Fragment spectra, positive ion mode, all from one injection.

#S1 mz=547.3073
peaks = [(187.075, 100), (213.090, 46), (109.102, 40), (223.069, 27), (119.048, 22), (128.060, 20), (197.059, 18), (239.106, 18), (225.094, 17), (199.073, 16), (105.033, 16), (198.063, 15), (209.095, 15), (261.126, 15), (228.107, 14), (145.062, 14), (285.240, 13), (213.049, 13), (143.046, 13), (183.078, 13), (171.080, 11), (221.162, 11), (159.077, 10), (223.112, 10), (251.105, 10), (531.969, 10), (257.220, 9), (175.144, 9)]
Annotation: Low-mass fragments fit 119.048 C8H7O+, 105.033 C7H5O+. Often a marker: 105.033 (benzoyl); isomers are possible. Formula: undetermined. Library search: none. Elutes at 22.1 min.

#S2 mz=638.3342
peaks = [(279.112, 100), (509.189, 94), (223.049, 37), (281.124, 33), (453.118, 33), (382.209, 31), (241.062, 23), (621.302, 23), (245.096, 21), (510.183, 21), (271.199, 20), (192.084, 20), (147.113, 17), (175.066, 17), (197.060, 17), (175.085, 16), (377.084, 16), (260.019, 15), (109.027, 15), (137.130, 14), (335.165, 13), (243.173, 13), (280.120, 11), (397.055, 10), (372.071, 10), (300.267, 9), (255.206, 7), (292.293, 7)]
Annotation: Best ion formula, uncertain: C33H54NO7P2+. This scan alone may not settle the call. Elutes at 22.2 min.

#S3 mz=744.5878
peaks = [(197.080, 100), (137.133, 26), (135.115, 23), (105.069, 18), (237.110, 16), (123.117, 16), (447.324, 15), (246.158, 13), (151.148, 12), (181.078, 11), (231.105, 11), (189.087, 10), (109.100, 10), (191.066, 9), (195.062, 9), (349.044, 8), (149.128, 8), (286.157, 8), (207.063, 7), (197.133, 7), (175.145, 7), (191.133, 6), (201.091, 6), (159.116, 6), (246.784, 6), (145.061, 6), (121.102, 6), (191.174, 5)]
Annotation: Likely formula C42H79O7P ([M+NH4]+, ion C42H83NO7P+). Class: Glycerophospholipids. Elutes at 22.5 min.
Assigned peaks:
- 105.069 C8H9+
- 109.100 C8H13+
- 123.117 C9H15+
- 151.148 C11H19+
- 159.116 C12H15+
- 197.080 C10H13O4+
- 201.091 C13H13O2+
- 237.110 C13H17O4+

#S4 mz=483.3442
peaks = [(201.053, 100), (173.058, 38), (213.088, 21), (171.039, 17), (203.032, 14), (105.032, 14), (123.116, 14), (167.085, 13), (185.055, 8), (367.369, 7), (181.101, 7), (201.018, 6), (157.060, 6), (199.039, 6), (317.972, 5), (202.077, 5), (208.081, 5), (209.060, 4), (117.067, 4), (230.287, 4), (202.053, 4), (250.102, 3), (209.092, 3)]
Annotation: Ion formula C31H47O4+; adduct and structure open. Class: Prenol lipids. This scan alone may not settle the call. Elutes at 22.3 min.
Assigned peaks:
- 105.032 C7H5O+
- 123.116 C9H15+
- 167.085 C13H11+
- 181.101 C14H13+
- 199.039 C12H7O3+
- 201.053 C12H9O3+
- 203.032 C11H7O4+

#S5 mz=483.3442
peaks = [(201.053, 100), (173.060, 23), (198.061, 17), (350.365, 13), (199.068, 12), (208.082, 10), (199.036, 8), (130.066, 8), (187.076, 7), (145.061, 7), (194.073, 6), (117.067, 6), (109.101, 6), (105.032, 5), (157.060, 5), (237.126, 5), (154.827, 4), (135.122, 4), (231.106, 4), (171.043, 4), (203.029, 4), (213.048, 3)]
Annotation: Low-mass fragments fit 157.060 C6H9N2O3+, 109.101 C8H13+. Formula: undetermined. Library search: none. Elutes at 22.5 min.

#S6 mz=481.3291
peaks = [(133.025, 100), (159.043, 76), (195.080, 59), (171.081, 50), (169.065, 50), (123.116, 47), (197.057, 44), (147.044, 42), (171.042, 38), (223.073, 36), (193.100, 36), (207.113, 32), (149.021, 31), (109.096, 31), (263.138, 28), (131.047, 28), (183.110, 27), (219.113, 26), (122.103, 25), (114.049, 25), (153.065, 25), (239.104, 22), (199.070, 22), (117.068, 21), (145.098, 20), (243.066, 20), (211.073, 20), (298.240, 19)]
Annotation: Low-mass fragments fit 153.065 C7H9N2O2+, 123.116 C9H15+. Formula: undetermined. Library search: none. Elutes at 21.8 min.

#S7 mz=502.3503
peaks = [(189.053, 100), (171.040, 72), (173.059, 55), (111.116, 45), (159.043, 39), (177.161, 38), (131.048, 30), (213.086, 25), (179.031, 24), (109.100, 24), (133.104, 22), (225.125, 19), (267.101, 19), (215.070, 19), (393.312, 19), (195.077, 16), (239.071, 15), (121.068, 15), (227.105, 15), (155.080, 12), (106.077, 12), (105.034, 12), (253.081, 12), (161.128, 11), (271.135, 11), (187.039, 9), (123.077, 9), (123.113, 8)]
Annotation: Low-mass fragments fit 161.128 C7H17N2O2+, 111.116 C8H15+. Formula: undetermined. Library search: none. Elutes at 22.4 min.

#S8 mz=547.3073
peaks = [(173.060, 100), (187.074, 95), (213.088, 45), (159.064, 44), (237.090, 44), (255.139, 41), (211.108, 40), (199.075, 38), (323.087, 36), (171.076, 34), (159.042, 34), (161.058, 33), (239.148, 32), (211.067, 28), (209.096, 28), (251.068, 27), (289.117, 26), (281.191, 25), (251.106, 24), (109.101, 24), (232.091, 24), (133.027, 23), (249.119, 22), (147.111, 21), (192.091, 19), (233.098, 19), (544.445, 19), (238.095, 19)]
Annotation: Low-mass fragments fit 159.064 C7H11O4+, 109.101 C8H13+. Formula: undetermined. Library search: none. Elutes at 22.3 min.

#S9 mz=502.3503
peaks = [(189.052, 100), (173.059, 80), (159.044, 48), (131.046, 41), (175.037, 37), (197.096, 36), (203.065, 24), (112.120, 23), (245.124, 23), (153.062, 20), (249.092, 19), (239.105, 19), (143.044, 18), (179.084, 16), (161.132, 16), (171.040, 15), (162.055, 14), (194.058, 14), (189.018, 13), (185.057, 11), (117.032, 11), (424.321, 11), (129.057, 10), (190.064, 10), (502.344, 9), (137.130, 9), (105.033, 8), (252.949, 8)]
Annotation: Low-mass fragments fit 171.040 C6H7N2O4+, 161.132 C12H17+. Formula: undetermined. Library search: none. Elutes at 22.5 min.

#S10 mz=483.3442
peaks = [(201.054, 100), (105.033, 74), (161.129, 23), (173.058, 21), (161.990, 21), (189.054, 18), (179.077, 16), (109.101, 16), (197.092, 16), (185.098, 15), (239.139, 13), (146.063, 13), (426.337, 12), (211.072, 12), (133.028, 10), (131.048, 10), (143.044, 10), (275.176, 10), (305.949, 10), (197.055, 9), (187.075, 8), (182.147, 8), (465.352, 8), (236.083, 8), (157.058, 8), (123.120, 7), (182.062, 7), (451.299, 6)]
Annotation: Low-mass fragments fit 109.101 C8H13+, 105.033 C7H5O+. Often a marker: 105.033 (benzoyl); isomers are possible. Formula: undetermined. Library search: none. Elutes at 22.1 min.

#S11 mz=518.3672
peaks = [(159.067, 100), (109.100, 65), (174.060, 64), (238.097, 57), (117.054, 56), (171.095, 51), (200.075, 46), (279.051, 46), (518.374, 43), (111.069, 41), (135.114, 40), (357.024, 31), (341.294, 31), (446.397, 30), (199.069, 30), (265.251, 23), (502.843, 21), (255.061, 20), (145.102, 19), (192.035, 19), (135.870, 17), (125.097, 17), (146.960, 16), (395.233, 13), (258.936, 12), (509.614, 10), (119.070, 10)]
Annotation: Best ion formula, uncertain: C27H52NO8+. Elutes at 21.9 min.

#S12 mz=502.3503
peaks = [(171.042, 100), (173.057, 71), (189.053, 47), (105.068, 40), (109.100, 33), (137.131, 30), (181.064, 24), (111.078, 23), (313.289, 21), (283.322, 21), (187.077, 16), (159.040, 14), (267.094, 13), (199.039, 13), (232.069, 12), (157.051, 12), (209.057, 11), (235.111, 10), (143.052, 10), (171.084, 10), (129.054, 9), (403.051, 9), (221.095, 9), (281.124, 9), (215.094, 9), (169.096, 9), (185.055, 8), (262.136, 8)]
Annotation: Low-mass fragments fit 169.096 C8H13N2O2+, 137.131 C10H17+. Formula: undetermined. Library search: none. Elutes at 22.2 min.

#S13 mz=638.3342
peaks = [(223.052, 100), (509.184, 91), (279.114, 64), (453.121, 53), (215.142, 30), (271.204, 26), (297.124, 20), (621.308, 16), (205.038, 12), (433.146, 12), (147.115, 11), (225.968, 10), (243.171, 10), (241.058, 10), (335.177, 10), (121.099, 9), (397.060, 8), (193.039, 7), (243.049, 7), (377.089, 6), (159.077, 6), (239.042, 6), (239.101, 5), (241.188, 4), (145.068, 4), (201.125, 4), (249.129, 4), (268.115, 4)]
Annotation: Best ion formula, uncertain: C33H54NO7P2+. This ion alone may not settle the call. Elutes at 22.0 min.
Assigned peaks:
- 193.039 C3H15O5P2+
- 205.038 C4H15O5P2+
- 215.142 C15H19O+
- 223.052 C11H12O3P+
- 271.204 C19H27O+
- 279.114 C15H20O3P+
- 297.124 C15H22O4P+
- 335.177 C19H28O3P+
- 377.089 C15H23O7P2+
- 453.121 C21H27O7P2+
- 509.184 C25H35O7P2+
- 621.308 C33H51O7P2+ (NH3 lost)

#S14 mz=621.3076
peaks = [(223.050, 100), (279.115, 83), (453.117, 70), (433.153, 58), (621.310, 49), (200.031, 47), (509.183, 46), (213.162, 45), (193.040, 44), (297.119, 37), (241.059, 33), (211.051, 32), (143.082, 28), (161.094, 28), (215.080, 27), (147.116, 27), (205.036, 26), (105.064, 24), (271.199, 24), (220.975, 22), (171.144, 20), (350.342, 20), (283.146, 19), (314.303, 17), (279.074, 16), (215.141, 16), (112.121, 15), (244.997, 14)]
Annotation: Likely formula C33H50O7P2 ([M+H]+, ion C33H51O7P2+). Class: Benzene and substituted derivatives. This scan alone may not settle the call. Elutes at 22.1 min.
Possible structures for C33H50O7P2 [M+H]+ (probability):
- CC(C)(C)c1ccc(OP2OCC3(CO2)COP(=O)(Oc2ccc(C(C)(C)C)cc2C(C)(C)C)OC3)c(C(C)(C)C)c1, p=29%
- CC(C)(C)c1ccc(OP2(=O)OCC3(CO2)COP(=O)(c2ccc(C(C)(C)C)cc2C(C)(C)C)OC3)c(C(C)(C)C)c1 (in silico), p=3%
- not listed, p=68%
Assigned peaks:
- 147.116 C11H15+
- 211.051 C10H12O3P+
- 213.162 C16H21+
- 220.975 C6H7O5P2+
- 223.050 C4H17O6P2+
- 244.997 C5H11O7P2+
- 279.074 C7H21O7P2+
- 279.115 C22H15+
- 283.146 C22H19+
- 433.153 C19H31O7P2+
- 509.183 C25H35O7P2+
- 621.310 C33H51O7P2+ (precursor)

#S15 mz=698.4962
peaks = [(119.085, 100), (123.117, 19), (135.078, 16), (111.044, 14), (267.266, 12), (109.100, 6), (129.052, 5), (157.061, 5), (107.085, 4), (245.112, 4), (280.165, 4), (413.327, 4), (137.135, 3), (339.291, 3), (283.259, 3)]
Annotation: Best ion formula, uncertain: C42H68NO7+. Elutes at 22.3 min.
Possible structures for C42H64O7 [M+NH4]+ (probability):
- CCCCCCCCCCCCCCCCCC(=O)OCC(O)C1OC(c2ccc(C)c(C)c2)OC2COC(c3ccc(C)c(C)c3)OC21, p=10%
- not listed, p=90%
Assigned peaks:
- 107.085 C8H11+
- 109.100 C8H13+
- 111.044 C6H7O2+
- 119.085 C9H11+
- 123.117 C9H15+
- 267.266 C18H35O+

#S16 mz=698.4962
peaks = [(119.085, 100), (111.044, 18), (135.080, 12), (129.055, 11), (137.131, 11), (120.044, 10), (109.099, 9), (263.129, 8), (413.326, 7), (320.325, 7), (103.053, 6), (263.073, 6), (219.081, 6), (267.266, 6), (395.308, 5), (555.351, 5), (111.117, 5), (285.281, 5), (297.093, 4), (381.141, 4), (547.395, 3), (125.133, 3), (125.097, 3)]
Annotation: Best ion formula, uncertain: C42H68NO7+. Elutes at 22.4 min.
Assigned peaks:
- 103.053 C8H7+
- 111.044 C6H7O2+
- 111.117 C8H15+
- 119.085 C9H11+
- 120.044 C7H6NO+
- 129.055 C6H9O3+
- 135.080 C9H11O+
- 137.131 C10H17+

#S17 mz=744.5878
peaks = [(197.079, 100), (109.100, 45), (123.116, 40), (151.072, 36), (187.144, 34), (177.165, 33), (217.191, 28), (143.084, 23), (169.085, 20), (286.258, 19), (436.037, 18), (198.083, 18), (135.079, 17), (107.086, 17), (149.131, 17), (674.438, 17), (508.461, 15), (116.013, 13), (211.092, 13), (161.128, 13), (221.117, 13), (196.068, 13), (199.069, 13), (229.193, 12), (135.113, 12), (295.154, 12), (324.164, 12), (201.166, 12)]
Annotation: Best ion formula, uncertain: C42H83NO7P+. Elutes at 22.5 min.

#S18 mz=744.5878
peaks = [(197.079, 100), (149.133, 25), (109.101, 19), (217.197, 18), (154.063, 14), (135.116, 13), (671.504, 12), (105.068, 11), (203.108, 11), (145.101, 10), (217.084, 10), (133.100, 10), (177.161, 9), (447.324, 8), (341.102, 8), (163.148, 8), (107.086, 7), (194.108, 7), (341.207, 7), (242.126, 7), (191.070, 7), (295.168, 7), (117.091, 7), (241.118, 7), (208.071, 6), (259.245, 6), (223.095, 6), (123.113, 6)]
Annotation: Best ion formula, uncertain: C42H83NO7P+. Class: Glycerophospholipids. Elutes at 22.6 min.
Assigned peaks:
- 109.101 C8H13+
- 117.091 C6H13O2+
- 133.100 C10H13+
- 135.116 C10H15+
- 145.101 C11H13+
- 149.133 C11H17+
- 154.063 C4H13NO3P+
- 163.148 C12H19+
- 191.070 C11H11O3+
- 197.079 C10H13O4+
- 223.095 C12H15O4+
- 241.118 C9H22O5P+
- 295.168 C20H23O2+
- 341.207 C15H34O6P+

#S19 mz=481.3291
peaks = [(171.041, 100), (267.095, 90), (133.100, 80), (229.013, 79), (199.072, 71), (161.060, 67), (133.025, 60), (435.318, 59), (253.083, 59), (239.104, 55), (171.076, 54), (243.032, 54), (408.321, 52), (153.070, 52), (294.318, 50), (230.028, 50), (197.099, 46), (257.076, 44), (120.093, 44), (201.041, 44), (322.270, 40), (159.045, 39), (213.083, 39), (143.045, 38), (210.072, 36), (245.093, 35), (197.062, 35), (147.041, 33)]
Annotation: Low-mass fragments fit 171.076 C7H11N2O3+, 143.045 C5H7N2O3+. Formula: undetermined. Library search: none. Elutes at 21.9 min.

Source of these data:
Organism listed for the study: Environmental
Instrument: Agilent 6545 LC/Q-TOF
Medium: GAM medium
Treatment: Clofazimine
Title: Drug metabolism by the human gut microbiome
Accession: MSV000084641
